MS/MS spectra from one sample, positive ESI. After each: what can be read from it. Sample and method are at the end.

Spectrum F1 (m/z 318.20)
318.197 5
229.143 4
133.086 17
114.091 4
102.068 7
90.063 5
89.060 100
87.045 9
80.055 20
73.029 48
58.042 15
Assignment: Low-mass fragments fit 89.060 C4H9O2+, 87.045 C4H7O2+, 73.029 C3H5O2+. Possible markers: 89.060 (polyethylene glycol unit). Formula: undetermined. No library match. RT = 130 s

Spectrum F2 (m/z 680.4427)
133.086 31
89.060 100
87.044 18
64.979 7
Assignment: Low-mass fragments fit 89.060 C4H9O2+, 87.044 C4H7O2+. Possible markers: 89.060 (polyethylene glycol unit). Formula: undetermined. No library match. RT = 131 s

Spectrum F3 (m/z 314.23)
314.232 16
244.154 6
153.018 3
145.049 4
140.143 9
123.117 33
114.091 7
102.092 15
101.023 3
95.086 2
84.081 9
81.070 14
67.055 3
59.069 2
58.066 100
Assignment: Low-mass fragments fit 114.091 C6H12NO+, 102.092 C5H12NO+, 84.081 C5H10N+, 81.070 C6H9+, 58.066 C3H8N+. Formula: undetermined. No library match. RT = 132 s

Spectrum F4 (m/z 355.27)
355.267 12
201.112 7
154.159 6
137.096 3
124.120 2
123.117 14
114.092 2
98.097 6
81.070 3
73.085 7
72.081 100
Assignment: Low-mass fragments fit 154.159 C10H20N+, 98.097 C6H12N+, 72.081 C4H10N+. Formula: undetermined. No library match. RT = 134 s

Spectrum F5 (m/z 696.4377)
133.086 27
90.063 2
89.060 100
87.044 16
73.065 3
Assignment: Low-mass fragments fit 89.060 C4H9O2+, 87.044 C4H7O2+. Possible markers: 89.060 (polyethylene glycol unit). Formula: undetermined. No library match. RT = 134 s

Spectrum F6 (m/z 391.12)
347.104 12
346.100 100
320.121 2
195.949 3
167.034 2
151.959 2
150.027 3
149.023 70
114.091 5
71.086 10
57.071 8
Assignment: Low-mass fragments fit 71.086 C5H11+, 57.071 C4H9+. Formula: undetermined. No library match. RT = 135 s

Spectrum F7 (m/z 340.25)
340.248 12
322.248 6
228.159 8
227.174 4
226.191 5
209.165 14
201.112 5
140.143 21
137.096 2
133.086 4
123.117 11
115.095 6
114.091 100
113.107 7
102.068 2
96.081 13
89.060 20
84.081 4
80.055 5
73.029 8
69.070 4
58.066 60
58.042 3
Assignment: Low-mass fragments fit 140.143 C9H18N+, 114.091 C6H12NO+, 113.107 C6H13N2+, 96.081 C6H10N+, 89.060 C4H9O2+, 73.029 C3H5O2+, 58.066 C3H8N+. Possible markers: 89.060 (polyethylene glycol unit). Formula: undetermined. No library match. RT = 135 s

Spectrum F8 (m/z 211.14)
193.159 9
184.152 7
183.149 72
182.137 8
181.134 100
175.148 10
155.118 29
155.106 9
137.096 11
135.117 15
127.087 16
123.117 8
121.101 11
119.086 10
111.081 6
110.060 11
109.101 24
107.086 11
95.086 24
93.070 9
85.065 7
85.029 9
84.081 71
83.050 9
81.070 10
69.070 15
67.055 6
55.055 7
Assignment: Formula: undetermined. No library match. RT = 137 s

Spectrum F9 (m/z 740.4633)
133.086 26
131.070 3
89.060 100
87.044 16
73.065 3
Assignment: Low-mass fragments fit 89.060 C4H9O2+, 87.044 C4H7O2+. Possible markers: 89.060 (polyethylene glycol unit). Formula: undetermined. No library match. RT = 139 s

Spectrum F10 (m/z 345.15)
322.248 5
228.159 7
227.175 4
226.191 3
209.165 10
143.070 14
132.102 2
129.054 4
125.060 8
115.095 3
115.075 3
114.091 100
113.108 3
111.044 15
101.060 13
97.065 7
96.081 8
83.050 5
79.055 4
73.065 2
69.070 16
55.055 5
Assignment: Low-mass fragments fit 111.044 C6H7O2+, 101.060 C5H9O2+, 97.065 C6H9O+, 96.081 C6H10N+, 83.050 C5H7O+, 69.070 C5H9+. Formula: undetermined. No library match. RT = 140 s

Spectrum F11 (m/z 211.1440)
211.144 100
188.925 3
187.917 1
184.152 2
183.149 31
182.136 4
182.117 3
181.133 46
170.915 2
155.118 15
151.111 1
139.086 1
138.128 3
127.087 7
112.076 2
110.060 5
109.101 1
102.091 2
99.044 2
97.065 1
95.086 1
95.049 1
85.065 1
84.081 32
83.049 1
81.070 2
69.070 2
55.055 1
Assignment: Low-mass fragments fit 138.128 C9H16N+, 84.081 C5H10N+. Possible markers: 84.081 (lysine or pipecolate immonium). Formula: undetermined. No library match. RT = 141 s

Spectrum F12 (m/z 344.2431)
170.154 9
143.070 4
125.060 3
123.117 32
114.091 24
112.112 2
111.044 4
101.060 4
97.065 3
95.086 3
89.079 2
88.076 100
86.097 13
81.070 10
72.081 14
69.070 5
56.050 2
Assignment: Low-mass fragments fit 88.076 C4H10NO+, 86.097 C5H12N+, 81.070 C6H9+, 72.081 C4H10N+. Formula: undetermined. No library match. RT = 142 s

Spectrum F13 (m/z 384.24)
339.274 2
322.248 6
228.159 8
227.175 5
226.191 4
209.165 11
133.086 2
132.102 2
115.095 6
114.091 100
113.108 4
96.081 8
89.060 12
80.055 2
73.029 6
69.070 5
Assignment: Low-mass fragments fit 96.081 C6H10N+, 89.060 C4H9O2+, 73.029 C3H5O2+. Formula: undetermined. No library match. RT = 142 s

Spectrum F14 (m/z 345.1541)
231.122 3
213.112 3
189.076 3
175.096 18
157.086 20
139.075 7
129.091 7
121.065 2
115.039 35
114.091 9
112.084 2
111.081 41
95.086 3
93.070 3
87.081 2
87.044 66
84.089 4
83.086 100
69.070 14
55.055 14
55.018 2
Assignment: Low-mass fragments fit 115.039 C5H7O3+, 87.044 C4H7O2+, 83.086 C6H11+, 69.070 C5H9+, 55.055 C4H7+. Formula: undetermined. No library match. RT = 147 s

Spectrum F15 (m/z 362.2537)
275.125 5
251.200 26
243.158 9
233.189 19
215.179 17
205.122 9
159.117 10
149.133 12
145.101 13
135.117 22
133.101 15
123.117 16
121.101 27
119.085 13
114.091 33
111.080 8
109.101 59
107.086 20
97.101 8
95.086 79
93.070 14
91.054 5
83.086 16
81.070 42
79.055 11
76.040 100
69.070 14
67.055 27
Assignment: Low-mass fragments fit 159.117 C12H15+, 149.133 C11H17+, 145.101 C11H13+, 119.085 C9H11+, 109.101 C8H13+, 107.086 C8H11+, 97.101 C7H13+, 95.086 C7H11+, 93.070 C7H9+, 91.054 C7H7+, 83.086 C6H11+, 81.070 C6H9+, 79.055 C6H7+, 76.040 C2H6NO2+, 69.070 C5H9+, 67.055 C5H7+. Formula: undetermined. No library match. RT = 149 s

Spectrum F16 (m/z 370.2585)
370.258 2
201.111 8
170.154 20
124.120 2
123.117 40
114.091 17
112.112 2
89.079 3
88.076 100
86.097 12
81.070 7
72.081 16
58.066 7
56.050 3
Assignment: Low-mass fragments fit 88.076 C4H10NO+, 86.097 C5H12N+, 81.070 C6H9+, 72.081 C4H10N+, 58.066 C3H8N+. Formula: undetermined. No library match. RT = 155 s

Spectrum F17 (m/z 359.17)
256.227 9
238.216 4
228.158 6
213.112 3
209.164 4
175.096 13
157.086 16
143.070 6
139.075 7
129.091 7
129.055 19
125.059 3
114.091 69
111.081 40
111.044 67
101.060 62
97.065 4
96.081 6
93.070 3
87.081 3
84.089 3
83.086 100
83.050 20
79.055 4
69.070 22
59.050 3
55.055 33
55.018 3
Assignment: Low-mass fragments fit 111.081 C7H11O+, 111.044 C6H7O2+, 101.060 C5H9O2+, 96.081 C6H10N+, 83.086 C6H11+, 83.050 C5H7O+, 69.070 C5H9+, 55.055 C4H7+. Formula: undetermined. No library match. RT = 156 s

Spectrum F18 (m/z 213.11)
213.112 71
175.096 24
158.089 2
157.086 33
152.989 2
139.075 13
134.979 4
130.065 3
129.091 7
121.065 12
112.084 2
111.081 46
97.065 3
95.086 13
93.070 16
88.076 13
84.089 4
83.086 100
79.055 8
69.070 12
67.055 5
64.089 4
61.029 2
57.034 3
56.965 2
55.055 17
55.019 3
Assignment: Low-mass fragments fit 88.076 C4H10NO+, 83.086 C6H11+, 69.070 C5H9+, 55.055 C4H7+. Formula: undetermined. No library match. RT = 159 s

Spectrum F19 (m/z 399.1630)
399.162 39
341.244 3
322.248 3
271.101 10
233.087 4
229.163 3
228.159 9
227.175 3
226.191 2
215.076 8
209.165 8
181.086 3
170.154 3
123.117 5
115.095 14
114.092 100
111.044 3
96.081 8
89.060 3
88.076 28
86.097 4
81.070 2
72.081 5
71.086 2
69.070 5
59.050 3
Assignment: Low-mass fragments fit 114.092 C6H12NO+, 96.081 C6H10N+, 88.076 C4H10NO+. Formula: undetermined. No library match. RT = 159 s

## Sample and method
Species: Euphorbiaceae
Instrument: Q-Exactive Plus
Preparation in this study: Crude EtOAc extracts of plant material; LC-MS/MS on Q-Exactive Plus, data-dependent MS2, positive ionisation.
Material: plant crude extract
Extract: ethyl acetate
Setting: New Caledonia
Method: Q-Exactive Plus, ddMS2, positive mode
Title: New Caledonian Euphorbiaceae part2
